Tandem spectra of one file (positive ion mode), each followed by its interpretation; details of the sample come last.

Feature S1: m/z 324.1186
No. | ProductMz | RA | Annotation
1 | 192.0767 | 1000 | C9H10N3O2+ (C5H8O4 lost)
2 | 146.0600 | 588 | C9H8NO+ (C5H10N2O5 lost)
3 | 147.0634 | 122 | 
4 | 150.0661 | 50 | C7H8N3O+ (C7H10O5 lost)
5 | 120.0807 | 45 | C8H10N+
6 | 193.0806 | 43 | 
Best ion formula, uncertain: C14H18N3O6+. Eluted at 29 s.

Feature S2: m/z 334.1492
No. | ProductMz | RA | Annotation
1 | 137.0598 | 1000 | C8H9O2+ (C6H15NO6 lost)
2 | 86.0965 | 101 | 
3 | 187.1442 | 100 | 
4 | 85.0286 | 47 | C4H5O2+
Tentatively vanilloloside, COc1cc(CO)ccc1OC1OC(CO)C(O)C(O)C1O or a related isomer (C14H20O8, [M+NH4]+). Eluted at 32 s.
Candidates for C14H20O8 [M+NH4]+, with the chance of each: vanilloloside, COc1cc(CO)ccc1OC1OC(CO)C(O)C(O)C1O (22%); not listed (78%)

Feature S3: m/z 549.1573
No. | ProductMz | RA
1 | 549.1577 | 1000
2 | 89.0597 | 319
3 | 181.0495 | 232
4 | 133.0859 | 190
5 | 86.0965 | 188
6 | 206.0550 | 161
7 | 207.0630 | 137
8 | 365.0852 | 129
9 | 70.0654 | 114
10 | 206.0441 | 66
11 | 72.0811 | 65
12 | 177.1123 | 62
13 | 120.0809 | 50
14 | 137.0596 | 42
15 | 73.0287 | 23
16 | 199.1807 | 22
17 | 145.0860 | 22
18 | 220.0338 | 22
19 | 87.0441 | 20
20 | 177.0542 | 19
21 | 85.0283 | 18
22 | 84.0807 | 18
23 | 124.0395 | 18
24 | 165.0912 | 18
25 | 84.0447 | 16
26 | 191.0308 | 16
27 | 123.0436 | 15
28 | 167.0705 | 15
Fragments with one fitting formula: 145.0860 C7H13O3+, 133.0859 C6H13O3+, 124.0395 C6H6NO2+, 120.0809 C8H10N+, 89.0597 C4H9O2+, 87.0441 C4H7O2+, 86.0965 C5H12N+, 85.0283 C4H5O2+, 84.0807 C5H10N+, 73.0287 C3H5O2+, 72.0811 C4H10N+, 70.0654 C4H8N+. Formula: undetermined. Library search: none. Eluted at 123 s.

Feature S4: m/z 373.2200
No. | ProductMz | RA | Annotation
1 | 151.0389 | 1000 | C8H7O3+
2 | 221.1172 | 922 | 
3 | 133.1011 | 675 | C10H13+
4 | 135.1167 | 475 | C10H15+
5 | 134.1045 | 473 | 
6 | 303.0859 | 376 | 
7 | 175.1480 | 337 | C13H19+ (C6H14O7 lost)
8 | 109.1012 | 328 | C8H13+
9 | 137.0960 | 311 | C9H13O+
10 | 123.0440 | 291 | C7H7O2+
11 | 193.1594 | 280 | C13H21O+ (C6H12O6 lost)
12 | 181.0495 | 259 | C9H9O4+ (C10H24O3 lost)
13 | 89.0597 | 252 | C4H9O2+
14 | 119.0854 | 228 | C9H11+
15 | 210.1568 | 222 | 
16 | 211.1699 | 211 | C13H23O2+ (C6H10O5 lost)
17 | 192.1463 | 209 | 
18 | 147.0440 | 201 | C9H7O2+
19 | 165.0546 | 199 | C9H9O3+
20 | 138.0993 | 189 | 
21 | 133.0862 | 174 | C6H13O3+
22 | 107.0855 | 162 | C8H11+
23 | 73.0286 | 143 | C3H5O2+
24 | 209.1537 | 136 | C13H21O2+ (C6H12O5 lost)
25 | 109.0647 | 133 | C7H9O+
26 | 135.0803 | 132 | C9H11O+
27 | 95.0855 | 132 | C7H11+
28 | 191.1425 | 126 | C13H19O+ (C6H14O6 lost)
Ion C19H33O7+, likely [M+H]+ of C19H32O7; structure open. Class: Fatty Acyls. Eluted at 133 s.

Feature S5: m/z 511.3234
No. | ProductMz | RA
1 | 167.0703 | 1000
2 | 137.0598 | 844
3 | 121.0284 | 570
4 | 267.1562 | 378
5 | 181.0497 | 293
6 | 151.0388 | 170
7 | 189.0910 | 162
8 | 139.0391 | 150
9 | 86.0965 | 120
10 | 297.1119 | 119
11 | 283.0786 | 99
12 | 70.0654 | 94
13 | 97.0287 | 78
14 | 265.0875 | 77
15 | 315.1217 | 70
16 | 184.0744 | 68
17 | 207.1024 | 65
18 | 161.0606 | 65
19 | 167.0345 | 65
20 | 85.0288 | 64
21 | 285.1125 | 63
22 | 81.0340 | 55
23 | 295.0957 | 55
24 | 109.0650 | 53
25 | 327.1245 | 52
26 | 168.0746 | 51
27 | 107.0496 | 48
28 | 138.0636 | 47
Fragments with one fitting formula: 139.0391 C7H7O3+, 109.0650 C7H9O+, 97.0287 C5H5O2+, 86.0965 C5H12N+, 85.0288 C4H5O2+, 81.0340 C5H5O+, 70.0654 C4H8N+. Formula: undetermined. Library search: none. Eluted at 135 s.

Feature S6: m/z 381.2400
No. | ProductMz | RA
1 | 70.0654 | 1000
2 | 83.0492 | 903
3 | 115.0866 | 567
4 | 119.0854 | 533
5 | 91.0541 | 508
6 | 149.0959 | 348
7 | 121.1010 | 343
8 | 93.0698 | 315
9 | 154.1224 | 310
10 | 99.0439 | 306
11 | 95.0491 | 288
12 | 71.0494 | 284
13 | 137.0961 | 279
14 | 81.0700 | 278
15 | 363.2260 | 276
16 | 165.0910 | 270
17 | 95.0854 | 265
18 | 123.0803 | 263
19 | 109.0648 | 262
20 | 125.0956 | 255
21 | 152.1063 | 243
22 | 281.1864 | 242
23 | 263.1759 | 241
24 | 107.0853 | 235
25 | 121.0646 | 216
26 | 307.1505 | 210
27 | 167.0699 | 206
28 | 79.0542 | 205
Tentative formulas, best first: C17H37N2O5S+ 0.59. Top candidate: [M+H]+ of C17H36N2O5S. Under C17H37N2O5S+: fragments: 281.1864 C15H25N2O3+, 263.1759 C15H23N2O2+, 167.0699 C9H11O3+, 165.0910 C10H13O2+, 154.1224 C9H16NO+, 152.1063 C9H14NO+, 149.0959 C10H13O+, 137.0961 C9H13O+, 125.0956 C8H13O+, 123.0803 C8H11O+, 121.1010 C9H13+, 121.0646 C8H9O+, 119.0854 C9H11+, 115.0866 C5H11N2O+, 109.0648 C7H9O+, 107.0853 C8H11+, 99.0439 C5H7O2+, 95.0854 C7H11+, 95.0491 C6H7O+, 93.0698 C7H9+, 91.0541 C7H7+, 83.0492 C5H7O+, 81.0700 C6H9+, 79.0542 C6H7+, 71.0494 C4H7O+, 70.0654 C4H8N+. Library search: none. Eluted at 146 s.

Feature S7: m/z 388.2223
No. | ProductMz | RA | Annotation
1 | 175.0867 | 1000 | C10H11N2O+
2 | 238.1186 | 805 | C11H16N3O3+ (C10H14O lost)
3 | 81.0700 | 563 | C6H9+
4 | 89.0597 | 442 | 
5 | 123.1168 | 428 | C9H15+
6 | 106.0287 | 379 | C6H4NO+
7 | 133.0860 | 313 | 
8 | 388.2213 | 299 | C21H30N3O4+ precursor
9 | 125.0961 | 246 | C8H13O+
10 | 220.1081 | 245 | C11H14N3O2+ (C10H16O2 lost)
11 | 70.0654 | 240 | C4H8N+
12 | 67.0546 | 217 | C5H7+
13 | 93.0699 | 203 | C7H9+
14 | 149.0963 | 190 | C10H13O+
15 | 107.0855 | 185 | C8H11+
16 | 167.0704 | 164 | C9H11O3+
17 | 99.0440 | 161 | C5H7O2+
18 | 137.0597 | 155 | C8H9O2+
19 | 163.0752 | 151 | C10H11O2+
20 | 111.0806 | 140 | C7H11O+
21 | 59.0496 | 135 | C3H7O+
22 | 181.0497 | 123 | C9H9O4+
23 | 121.1011 | 120 | C9H13+
24 | 95.0855 | 112 | C7H11+
25 | 181.1222 | 107 | C11H17O2+
26 | 79.0544 | 105 | C6H7+
27 | 150.0995 | 104 | 
28 | 123.0805 | 101 | C8H11O+
Best ion formula, uncertain: C21H30N3O4+. Another ion of the same compound would help confirm this. Eluted at 165 s.

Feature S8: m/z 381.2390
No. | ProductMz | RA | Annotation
1 | 149.0961 | 1000 | C10H13O+
2 | 70.0654 | 770 | C4H8N+
3 | 152.1069 | 626 | C9H14NO+
4 | 93.0698 | 419 | C7H9+
5 | 263.1750 | 298 | C15H23N2O2+ (C5H10O3 lost)
6 | 363.2274 | 285 | C20H31N2O4+ (H2O lost)
7 | 121.1011 | 198 | C9H13+
8 | 307.1643 | 198 | C16H23N2O4+ (C4H10O lost)
9 | 79.0543 | 146 | C6H7+
10 | 345.2170 | 131 | C20H29N2O3+ (2 H2O lost)
11 | 245.1646 | 113 | C15H21N2O+ (C5H12O4 lost)
12 | 83.0492 | 107 | C5H7O+
13 | 169.1335 | 103 | C9H17N2O+
14 | 131.0855 | 86 | C10H11+
15 | 215.1392 | 58 | C10H19N2O3+ (C10H14O2 lost)
16 | 150.0996 | 45 | 
Ion C20H33N2O5+, likely [M+H]+ of C20H32N2O5; structure open. Eluted at 169 s.

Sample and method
Source given for the study: environmental samples
Instrument: Q Exactive
Preparation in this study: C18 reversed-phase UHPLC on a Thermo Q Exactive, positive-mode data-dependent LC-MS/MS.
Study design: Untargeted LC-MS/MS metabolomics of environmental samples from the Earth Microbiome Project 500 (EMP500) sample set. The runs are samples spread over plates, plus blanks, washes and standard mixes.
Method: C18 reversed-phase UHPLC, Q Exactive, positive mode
Project: EMP 500 Metabolomics
